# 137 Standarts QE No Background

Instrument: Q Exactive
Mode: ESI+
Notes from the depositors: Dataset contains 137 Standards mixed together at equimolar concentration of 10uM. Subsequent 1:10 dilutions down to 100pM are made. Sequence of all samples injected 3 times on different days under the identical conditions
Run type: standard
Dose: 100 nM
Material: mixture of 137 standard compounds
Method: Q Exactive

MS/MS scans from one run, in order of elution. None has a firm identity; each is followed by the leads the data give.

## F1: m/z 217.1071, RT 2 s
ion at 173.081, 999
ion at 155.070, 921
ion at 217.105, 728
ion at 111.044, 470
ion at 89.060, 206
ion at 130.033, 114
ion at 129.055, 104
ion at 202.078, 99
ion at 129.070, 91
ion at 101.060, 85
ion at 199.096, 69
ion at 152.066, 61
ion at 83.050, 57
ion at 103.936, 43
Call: Small ions: 129.055 C6H9O3+, 89.060 C4H9O2+, 83.050 C5H7O+. Possible markers: 89.060 (polyethylene glycol unit).

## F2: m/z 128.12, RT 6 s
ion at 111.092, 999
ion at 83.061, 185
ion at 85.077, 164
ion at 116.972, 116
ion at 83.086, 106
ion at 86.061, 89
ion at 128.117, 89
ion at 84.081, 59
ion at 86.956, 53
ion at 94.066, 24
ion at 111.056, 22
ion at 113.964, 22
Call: Small ions: 111.092 C6H11N2+, 85.077 C4H9N2+, 84.081 C5H10N+, 83.086 C6H11+, 83.061 C4H7N2+.

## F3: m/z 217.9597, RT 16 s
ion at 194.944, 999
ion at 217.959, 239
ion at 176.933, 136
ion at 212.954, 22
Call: Likely inorganic or metal-containing ion. Confidence 0.80.

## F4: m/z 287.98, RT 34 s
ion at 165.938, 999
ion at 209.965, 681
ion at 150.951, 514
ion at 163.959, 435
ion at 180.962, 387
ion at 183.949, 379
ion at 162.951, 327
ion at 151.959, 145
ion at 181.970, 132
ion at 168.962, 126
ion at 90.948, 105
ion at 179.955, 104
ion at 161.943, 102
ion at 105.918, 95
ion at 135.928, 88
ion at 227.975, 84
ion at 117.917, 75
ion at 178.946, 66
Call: Likely inorganic or metal-containing ion. Confidence 0.80.

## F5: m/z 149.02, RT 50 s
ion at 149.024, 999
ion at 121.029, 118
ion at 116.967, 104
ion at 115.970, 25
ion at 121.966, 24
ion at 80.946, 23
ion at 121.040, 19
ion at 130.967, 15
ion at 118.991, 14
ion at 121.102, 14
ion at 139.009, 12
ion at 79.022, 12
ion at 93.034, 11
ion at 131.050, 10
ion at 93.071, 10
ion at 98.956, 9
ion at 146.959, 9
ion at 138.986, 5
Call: Small ions: 93.034 C6H5O+.

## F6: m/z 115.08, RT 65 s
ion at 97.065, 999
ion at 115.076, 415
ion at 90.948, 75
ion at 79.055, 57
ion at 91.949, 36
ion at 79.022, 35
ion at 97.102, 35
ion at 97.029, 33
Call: Unassigned.

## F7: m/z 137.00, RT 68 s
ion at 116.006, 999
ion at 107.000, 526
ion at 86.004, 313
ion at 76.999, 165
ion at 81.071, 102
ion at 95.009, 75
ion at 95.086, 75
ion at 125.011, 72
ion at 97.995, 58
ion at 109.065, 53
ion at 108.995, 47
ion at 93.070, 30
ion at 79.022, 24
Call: No confident match or formula.

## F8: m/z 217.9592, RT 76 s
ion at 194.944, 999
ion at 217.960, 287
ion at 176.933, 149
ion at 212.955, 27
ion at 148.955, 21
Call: Likely inorganic or metal-containing ion. Confidence 0.80.

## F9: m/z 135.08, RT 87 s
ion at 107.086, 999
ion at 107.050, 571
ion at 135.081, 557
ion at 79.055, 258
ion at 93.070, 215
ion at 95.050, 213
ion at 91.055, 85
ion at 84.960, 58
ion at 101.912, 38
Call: Small ions: 107.086 C8H11+, 95.050 C6H7O+, 93.070 C7H9+, 91.055 C7H7+, 79.055 C6H7+. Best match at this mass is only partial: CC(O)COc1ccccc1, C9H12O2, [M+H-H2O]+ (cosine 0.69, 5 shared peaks).

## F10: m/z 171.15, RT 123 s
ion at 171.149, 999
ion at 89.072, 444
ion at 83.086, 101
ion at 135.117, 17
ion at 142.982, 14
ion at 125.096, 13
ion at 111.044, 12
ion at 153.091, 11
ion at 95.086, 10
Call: Small ions: 89.072 C3H9N2O+, 83.086 C6H11+.

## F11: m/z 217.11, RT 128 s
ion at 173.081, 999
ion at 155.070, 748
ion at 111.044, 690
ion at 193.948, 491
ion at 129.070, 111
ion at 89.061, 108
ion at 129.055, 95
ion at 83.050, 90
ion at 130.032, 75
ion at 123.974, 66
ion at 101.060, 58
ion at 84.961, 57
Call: Small ions: 83.050 C5H7O+.

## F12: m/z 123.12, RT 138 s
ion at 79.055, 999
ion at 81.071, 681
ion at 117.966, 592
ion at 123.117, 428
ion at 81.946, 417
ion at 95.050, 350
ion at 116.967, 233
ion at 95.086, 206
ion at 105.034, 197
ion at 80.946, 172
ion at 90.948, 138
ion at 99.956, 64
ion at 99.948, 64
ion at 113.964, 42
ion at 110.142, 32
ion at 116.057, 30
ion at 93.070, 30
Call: No confident match or formula.

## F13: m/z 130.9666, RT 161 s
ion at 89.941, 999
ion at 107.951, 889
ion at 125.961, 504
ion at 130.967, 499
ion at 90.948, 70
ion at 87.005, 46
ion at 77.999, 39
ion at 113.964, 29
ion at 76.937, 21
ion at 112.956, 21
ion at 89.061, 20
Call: Likely inorganic or metal-containing ion. Confidence 0.80.

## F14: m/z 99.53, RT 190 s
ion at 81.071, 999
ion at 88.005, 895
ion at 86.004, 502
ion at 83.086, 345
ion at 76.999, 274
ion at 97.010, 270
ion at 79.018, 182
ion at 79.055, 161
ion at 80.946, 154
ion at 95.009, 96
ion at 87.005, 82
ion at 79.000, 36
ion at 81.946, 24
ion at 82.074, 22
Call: Unassigned.

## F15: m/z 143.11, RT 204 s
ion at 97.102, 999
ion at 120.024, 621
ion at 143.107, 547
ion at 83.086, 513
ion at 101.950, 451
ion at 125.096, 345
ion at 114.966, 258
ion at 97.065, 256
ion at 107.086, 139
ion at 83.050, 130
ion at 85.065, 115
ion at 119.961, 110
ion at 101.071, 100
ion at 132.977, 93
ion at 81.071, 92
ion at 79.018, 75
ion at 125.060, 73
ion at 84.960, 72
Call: Unassigned.

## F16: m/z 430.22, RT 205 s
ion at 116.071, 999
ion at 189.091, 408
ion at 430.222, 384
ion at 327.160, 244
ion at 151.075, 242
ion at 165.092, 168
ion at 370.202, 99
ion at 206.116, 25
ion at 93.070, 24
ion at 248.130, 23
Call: Small ions: 116.071 C5H10NO2+.

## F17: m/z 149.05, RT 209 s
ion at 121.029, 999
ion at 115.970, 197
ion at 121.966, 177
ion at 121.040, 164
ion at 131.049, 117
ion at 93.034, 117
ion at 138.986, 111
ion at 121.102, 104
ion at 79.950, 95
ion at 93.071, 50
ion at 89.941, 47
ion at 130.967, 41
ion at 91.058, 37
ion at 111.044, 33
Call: Unassigned.

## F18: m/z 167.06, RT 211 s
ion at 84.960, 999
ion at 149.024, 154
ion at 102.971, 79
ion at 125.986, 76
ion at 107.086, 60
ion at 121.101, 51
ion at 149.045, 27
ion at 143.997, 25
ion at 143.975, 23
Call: No confident match or formula.

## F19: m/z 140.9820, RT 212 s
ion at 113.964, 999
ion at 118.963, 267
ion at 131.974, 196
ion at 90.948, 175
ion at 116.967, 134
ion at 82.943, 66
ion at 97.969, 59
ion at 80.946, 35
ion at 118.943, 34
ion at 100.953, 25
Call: Likely inorganic or metal-containing ion. Confidence 0.65.

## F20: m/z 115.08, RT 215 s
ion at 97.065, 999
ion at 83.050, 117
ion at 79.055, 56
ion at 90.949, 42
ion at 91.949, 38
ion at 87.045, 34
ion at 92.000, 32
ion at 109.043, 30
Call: Unassigned.

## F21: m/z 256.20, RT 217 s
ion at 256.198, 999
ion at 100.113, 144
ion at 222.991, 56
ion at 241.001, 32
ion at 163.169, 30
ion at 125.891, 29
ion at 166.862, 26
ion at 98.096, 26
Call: Small ions: 100.113 C6H14N+, 98.096 C6H12N+.

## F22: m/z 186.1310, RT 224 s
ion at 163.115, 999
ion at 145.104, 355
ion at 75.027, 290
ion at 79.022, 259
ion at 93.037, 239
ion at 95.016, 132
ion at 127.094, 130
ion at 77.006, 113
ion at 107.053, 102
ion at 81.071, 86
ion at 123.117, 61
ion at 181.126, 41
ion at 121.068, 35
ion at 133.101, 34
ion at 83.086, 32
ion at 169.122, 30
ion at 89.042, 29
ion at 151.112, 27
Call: Small ions: 123.117 C9H15+, 81.071 C6H9+.

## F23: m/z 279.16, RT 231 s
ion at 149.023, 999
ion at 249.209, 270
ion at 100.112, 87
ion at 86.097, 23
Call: Small ions: 100.112 C6H14N+.

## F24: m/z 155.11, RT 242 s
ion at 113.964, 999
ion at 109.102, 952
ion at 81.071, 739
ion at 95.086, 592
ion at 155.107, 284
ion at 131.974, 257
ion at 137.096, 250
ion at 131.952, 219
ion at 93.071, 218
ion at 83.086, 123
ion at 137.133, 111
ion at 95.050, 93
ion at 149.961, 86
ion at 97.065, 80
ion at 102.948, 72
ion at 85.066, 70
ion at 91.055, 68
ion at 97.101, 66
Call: Not annotated.

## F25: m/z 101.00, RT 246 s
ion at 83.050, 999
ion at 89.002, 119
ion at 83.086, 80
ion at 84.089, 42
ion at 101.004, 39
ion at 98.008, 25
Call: Not annotated.
